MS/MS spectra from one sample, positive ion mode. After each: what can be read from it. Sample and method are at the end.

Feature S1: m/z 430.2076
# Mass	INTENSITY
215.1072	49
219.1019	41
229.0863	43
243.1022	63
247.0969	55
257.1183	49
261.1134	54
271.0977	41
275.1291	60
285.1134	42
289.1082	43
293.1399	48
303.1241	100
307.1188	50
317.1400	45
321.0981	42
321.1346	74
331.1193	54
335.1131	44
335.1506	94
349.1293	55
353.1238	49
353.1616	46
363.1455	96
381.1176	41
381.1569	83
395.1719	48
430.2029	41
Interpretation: Likely formula C20H28O9 ([M+NH4]+, ion C20H32NO9+). It comes off at 444 s.

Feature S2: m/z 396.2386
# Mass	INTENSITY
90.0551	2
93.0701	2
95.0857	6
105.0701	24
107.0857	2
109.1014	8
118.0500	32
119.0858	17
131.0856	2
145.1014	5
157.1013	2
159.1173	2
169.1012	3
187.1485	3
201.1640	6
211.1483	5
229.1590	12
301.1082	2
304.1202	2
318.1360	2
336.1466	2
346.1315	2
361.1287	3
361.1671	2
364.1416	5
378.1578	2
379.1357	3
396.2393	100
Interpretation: Formula candidates: C21H34NO6+ (score 0.58, explains 73%). Assuming C21H34NO6+: fragment formulas: 229.1590 C16H21O+, 211.1483 C16H19+, 201.1640 C15H21+, 187.1485 C14H19+, 169.1012 C13H13+, 159.1173 C12H15+, 157.1013 C12H13+, 145.1014 C11H13+, 131.0856 C10H11+, 119.0858 C9H11+, 109.1014 C8H13+, 107.0857 C8H11+, 105.0701 C8H9+, 95.0857 C7H11+, 93.0701 C7H9+. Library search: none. It comes off at 334 s.

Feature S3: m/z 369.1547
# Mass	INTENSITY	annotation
145.1015	21	C11H13+
171.0807	19	C12H11O+
173.0964	23	C12H13O+
175.0757	24	C11H11O2+
185.0961	26	C13H13O+
187.1117	19	C13H15O+
189.0912	33	C12H13O2+
199.0758	22	C13H11O2+
203.1068	36	C13H15O2+
213.0917	24
217.0867	38	C13H13O3+
217.1219	25	C14H17O2+
231.1022	58	C14H15O3+
245.0810	26
245.1179	32	C15H17O3+
249.1118	27	C14H17O4+
259.0971	55	C15H15O4+
262.1078	33
263.1101	100
273.1126	25	C16H17O4+ loss of C2H8O4
277.1079	44	C15H17O5+ loss of C3H8O3
291.1232	49	C16H19O5+ loss of C2H6O3
295.1400	22
305.1027	18	C16H17O6+ loss of C2H8O2
309.1330	29	C16H21O6+ loss of C2H4O2
319.1180	32	C17H19O6+ loss of CH6O2
337.1296	30	C17H21O7+ loss of CH4O
369.1531	36	precursor
Interpretation: Likely formula C18H24O8 ([M+H]+, ion C18H25O8+). It comes off at 423 s.

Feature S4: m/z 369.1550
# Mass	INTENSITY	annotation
157.1015	38	C12H13+
159.0809	37	C11H11O+
161.0964	37	C11H13O+
173.0963	39	C12H13O+
175.0757	40	C11H11O2+
185.0963	51	C13H13O+
189.0912	47	C12H13O2+
203.0707	43	C12H11O3+
203.1070	60	C13H15O2+
213.0917	54
217.0864	62	C13H13O3+
217.1223	39	C14H17O2+
227.1073	38	C15H15O2+
231.1018	87	C14H15O3+
241.0856	40	C15H13O3+
245.0811	40
245.1179	76	C15H17O3+
249.1121	45	C14H17O4+
259.0967	61	C15H15O4+
263.0911	39	C14H15O5+
273.1130	89	C16H17O4+ loss of C2H8O4
277.1086	52
291.1234	86	C16H19O5+ loss of C2H6O3
309.1358	42
319.1183	81	C17H19O6+ loss of CH6O2
337.1308	54
351.1426	55
369.1540	100	precursor
Interpretation: Likely formula C18H24O8 ([M+H]+, ion C18H25O8+). It comes off at 342 s.

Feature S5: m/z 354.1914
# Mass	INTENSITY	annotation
88.0395	100	C3H6NO2+
95.0858	9	C7H11+
133.1012	10	C10H13+
147.0806	7	C10H11O+
175.1120	41	C12H15O+
179.1069	7	C11H15O2+
202.1226	7	C13H16NO+
203.1069	51	C13H15O2+
207.1384	13	C13H19O2+
216.1022	7
220.0968	7	C12H14NO3+
234.1126	13	C13H16NO3+
235.1332	17	C14H19O3+
248.0917	7
248.1280	9	C14H18NO3+
262.1083	24
276.1253	12
280.1189	11	C14H18NO5+ loss of C4H10O
290.1033	13
294.1347	20	C15H20NO5+ loss of C3H8O
294.1704	7	C16H24NO4+ loss of C2H4O2
304.1202	8
305.1028	7
319.1546	9	C18H23O5+ loss of H2O + NH3
322.1295	34
336.1465	7
337.1658	9	C18H25O6+ loss of NH3
354.1935	31	precursor
Interpretation: Likely formula C18H27NO6 ([M+H]+, ion C18H28NO6+). Likely class: Carboxylic acids and derivatives. It comes off at 364 s.

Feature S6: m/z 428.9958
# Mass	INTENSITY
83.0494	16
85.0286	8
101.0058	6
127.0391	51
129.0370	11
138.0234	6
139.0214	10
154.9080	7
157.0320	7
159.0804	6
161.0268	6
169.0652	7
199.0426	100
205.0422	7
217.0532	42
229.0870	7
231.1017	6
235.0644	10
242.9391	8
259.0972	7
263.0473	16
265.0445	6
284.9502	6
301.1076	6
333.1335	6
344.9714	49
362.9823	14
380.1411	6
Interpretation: Small ions: 127.0391 C6H7O3+, 85.0286 C4H5O2+, 83.0494 C5H7O+. Formula candidates: C16H15O8P2S+ (score 0.09, explains 90%). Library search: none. It comes off at 338 s.

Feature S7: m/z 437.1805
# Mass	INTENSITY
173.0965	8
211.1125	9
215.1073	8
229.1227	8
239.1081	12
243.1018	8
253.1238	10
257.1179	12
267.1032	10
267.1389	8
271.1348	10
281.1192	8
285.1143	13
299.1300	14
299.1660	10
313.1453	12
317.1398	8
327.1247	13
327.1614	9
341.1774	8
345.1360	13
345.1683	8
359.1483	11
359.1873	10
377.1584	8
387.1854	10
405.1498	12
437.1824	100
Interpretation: The ion is C22H29O9+. It comes off at 480 s.

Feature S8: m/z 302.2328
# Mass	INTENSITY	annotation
81.0701	13	C6H9+
85.0649	4	C5H9O+
93.0700	9	C7H9+
95.0856	17	C7H11+
105.0699	4	C8H9+
107.0856	11	C8H11+
109.1013	6	C8H13+
119.0856	6	C9H11+
121.1012	96	C9H13+
127.0754	6	C7H11O2+
133.1012	5	C10H13+
135.0804	4	C9H11O+
139.1118	5	C9H15O+
153.0911	14	C9H13O2+
157.1011	5	C12H13+
159.1170	15	C12H15+
165.0911	4	C10H13O2+
173.1327	5	C13H17+
175.1483	17	C13H19+
177.1274	5
179.1068	7
189.1640	7	C14H21+
199.1483	24	C15H19+
207.1745	5	C14H23O+ loss of C2H9NO3
217.1590	34	C15H21O+ loss of CH11NO3
235.1695	100	C15H23O2+ loss of CH9NO2
253.1077	6
253.1800	36	C15H25O3+ loss of CH7NO
Interpretation: Likely formula C16H28O4 ([M+NH4]+, ion C16H32NO4+). It comes off at 447 s.

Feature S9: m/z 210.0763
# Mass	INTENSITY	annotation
154.0499	100	C7H8NO3+ loss of C3H4O
196.0605	38	C9H10NO4+ loss of CH2
210.0761	40	precursor
Interpretation: Likely formula C10H11NO4 ([M+H]+, ion C10H12NO4+). It comes off at 345 s.

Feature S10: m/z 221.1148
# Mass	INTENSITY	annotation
91.0544	2	C7H7+
93.0701	3	C7H9+
105.0700	8	C8H9+
107.0856	4	C8H11+
119.0857	13	C9H11+
133.0650	4	C9H9O+ loss of C2H9NaO2
133.1013	15	C10H13+ loss of CH5NaO3
137.0961	3	C9H13O+ loss of C2H5NaO2
143.0857	5	C11H11+ loss of H7NaO3
145.1014	3	C11H13+ loss of H5NaO3
147.0445	3
147.0807	9	C10H11O+ loss of CH7NaO2
147.1171	5	C11H15+ loss of H3NaO3
161.0600	10
161.0963	27	C11H13O+ loss of H5NaO2
161.1327	5
163.1122	3	C11H15O+ loss of H3NaO2
175.1120	10
175.1479	3
179.1065	6	C11H15O2+ loss of H3NaO
189.0548	3
189.0910	10
193.0858	3
193.1227	5
203.0706	3
203.1067	5
203.1429	4
221.1154	100	precursor
Interpretation: Likely formula C11H18O3 ([M+Na]+, ion C11H18NaO3+). It comes off at 470 s.

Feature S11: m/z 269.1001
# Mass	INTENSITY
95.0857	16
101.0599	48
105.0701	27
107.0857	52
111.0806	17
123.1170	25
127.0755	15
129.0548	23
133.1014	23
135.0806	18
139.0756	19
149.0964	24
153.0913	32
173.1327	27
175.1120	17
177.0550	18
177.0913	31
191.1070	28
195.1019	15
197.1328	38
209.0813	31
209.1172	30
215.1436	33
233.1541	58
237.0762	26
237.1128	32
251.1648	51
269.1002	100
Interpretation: Small ions: 153.0913 C9H13O2+, 139.0756 C8H11O2+, 129.0548 C6H9O3+, 127.0755 C7H11O2+, 111.0806 C7H11O+, 107.0857 C8H11+, 105.0701 C8H9+, 101.0599 C5H9O2+, 95.0857 C7H11+. No formula scored well. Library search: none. It comes off at 405 s.

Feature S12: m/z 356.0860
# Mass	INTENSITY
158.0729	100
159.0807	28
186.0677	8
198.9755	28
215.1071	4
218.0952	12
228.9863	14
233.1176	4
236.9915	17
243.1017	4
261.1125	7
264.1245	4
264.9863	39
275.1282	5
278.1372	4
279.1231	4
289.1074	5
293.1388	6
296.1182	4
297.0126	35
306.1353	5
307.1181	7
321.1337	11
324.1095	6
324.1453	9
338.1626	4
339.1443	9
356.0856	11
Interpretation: Neutral losses: C3H9N to 297.0126. Formula candidates: C17H17ClF2NO3+ (score 0.27, explains 52%). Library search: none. It comes off at 334 s.

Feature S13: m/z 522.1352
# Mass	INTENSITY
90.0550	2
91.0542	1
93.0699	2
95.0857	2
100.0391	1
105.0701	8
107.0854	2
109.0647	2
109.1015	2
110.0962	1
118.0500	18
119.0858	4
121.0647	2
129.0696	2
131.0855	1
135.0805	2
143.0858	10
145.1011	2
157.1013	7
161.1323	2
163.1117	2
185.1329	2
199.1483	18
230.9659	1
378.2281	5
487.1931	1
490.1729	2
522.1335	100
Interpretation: Small ions: 163.1117 C11H15O+, 161.1323 C12H17+, 157.1013 C12H13+, 145.1011 C11H13+, 143.0858 C11H11+, 135.0805 C9H11O+, 131.0855 C10H11+, 129.0696 C10H9+, 121.0647 C8H9O+, 119.0858 C9H11+, 118.0500 C4H8NO3+, 110.0962 C7H12N+, 109.1015 C8H13+, 109.0647 C7H9O+, 107.0854 C8H11+, 105.0701 C8H9+, 100.0391 C4H6NO2+, 95.0857 C7H11+, 93.0699 C7H9+, 91.0542 C7H7+, 90.0550 C3H8NO2+. No formula scored well. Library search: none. It comes off at 385 s.

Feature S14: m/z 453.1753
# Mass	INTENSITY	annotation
185.0960	10	C13H13O+
211.1122	10	C15H15O+
213.0917	11	C14H13O2+
227.1070	13	C15H15O2+
241.1218	12	C16H17O2+
255.1019	15	C16H15O3+
255.1378	10	C17H19O2+
259.0964	11	C15H15O4+
269.1172	16	C17H17O3+
273.1121	13	C16H17O4+
283.0970	17
283.1325	13	C18H19O3+
287.1284	12	C17H19O4+
297.1121	13
297.1488	12	C19H21O3+
301.1071	15	C17H17O5+
301.1437	12	C18H21O4+
315.1232	16	C18H19O5+
315.1596	11	C19H23O4+
325.1438	11	C20H21O4+
329.1380	12	C19H21O5+
343.1176	16	C19H19O6+
343.1550	14	C20H23O5+
361.1252	13
375.1404	11
403.1827	12
421.1423	14
453.1736	100	precursor
Interpretation: Tentative composition C22H29O10+. This ion alone may not settle the call. It comes off at 454 s.

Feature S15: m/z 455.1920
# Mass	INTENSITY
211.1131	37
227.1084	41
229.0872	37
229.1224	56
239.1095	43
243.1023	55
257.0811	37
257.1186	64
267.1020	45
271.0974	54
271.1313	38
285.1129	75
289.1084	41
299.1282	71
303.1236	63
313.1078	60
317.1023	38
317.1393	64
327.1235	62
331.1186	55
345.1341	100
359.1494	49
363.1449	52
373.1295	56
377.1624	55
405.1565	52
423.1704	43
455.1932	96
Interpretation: The ion is C22H31O10+. It comes off at 435 s.

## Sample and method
Source given for the study: environmental samples
Acquired on: Q Exactive
Sample: extract: solid phase extraction (PPL), methanol; method: C18 reverse phase, Q Exactive, positive ESI; material: dissolved organic matter from seawater (PPL extract); setting: Station M
Data set: Lab ETNP 2017 and 2018
